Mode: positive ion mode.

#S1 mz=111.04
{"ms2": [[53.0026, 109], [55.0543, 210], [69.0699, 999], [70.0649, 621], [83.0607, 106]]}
Small ions: 55.0543 C4H7+. tR 4.0 min.

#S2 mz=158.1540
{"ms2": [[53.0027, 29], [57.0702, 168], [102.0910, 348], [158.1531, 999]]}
Small ions: 102.0910 C5H12NO+, 57.0702 C4H9+. tR 4.0 min.

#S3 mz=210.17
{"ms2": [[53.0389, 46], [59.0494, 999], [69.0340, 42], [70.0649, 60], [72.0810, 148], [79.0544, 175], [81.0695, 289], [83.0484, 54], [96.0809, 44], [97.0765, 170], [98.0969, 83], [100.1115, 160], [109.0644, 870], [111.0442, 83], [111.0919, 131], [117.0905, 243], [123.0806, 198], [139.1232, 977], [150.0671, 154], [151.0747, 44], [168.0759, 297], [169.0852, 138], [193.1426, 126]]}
Small ions: 139.1232 C8H15N2+, 111.0919 C6H11N2+, 97.0765 C5H9N2+. tR 4.0 min.

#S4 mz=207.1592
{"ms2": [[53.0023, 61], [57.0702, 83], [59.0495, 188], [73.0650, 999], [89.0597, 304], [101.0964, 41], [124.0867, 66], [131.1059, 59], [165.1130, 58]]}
Small ions: 124.0867 C6H10N3+, 89.0597 C4H9O2+, 73.0650 C4H9O+, 59.0495 C3H7O+, 57.0702 C4H9+. tR 4.0 min.

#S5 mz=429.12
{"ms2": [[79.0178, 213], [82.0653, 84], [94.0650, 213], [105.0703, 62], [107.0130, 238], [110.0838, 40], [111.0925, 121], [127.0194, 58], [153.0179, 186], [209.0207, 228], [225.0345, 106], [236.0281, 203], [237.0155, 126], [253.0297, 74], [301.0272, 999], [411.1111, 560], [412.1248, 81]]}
Small ions: 105.0703 C8H9+, 94.0650 C6H8N+, 82.0653 C5H8N+, 79.0178 C5H3O+. tR 3.9 min.

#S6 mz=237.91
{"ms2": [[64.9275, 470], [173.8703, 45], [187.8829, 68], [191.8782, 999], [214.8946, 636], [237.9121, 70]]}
Reads as inorganic or metal-containing ion. tR 4.0 min.

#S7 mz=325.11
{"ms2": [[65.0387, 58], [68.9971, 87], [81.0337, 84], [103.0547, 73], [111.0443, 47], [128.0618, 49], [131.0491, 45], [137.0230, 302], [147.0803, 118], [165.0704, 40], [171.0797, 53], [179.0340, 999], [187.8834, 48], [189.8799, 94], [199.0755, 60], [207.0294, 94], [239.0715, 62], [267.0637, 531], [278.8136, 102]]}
Small ions: 103.0547 C8H7+, 81.0337 C5H5O+, 65.0387 C5H5+. tR 4.0 min.

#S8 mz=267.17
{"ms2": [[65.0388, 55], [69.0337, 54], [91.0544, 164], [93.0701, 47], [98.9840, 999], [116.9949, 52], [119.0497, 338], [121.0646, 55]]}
Small ions: 121.0646 C8H9O+, 91.0544 C7H7+, 69.0337 C4H5O+, 65.0388 C5H5+. tR 4.0 min.

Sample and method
Sample origin: Homo sapiens
Mass spectrometer: Q Exactive
Study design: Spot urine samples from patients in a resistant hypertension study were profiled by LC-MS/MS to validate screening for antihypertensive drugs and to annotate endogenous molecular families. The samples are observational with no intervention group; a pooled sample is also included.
Sample metadata: method: pHILIC, Q Exactive, positive mode MS/MS; clinical group: resistant hypertension patients; smoking: NonSmoker; material: urine; extract: chloroform/methanol/water (1:3:1)
Dataset: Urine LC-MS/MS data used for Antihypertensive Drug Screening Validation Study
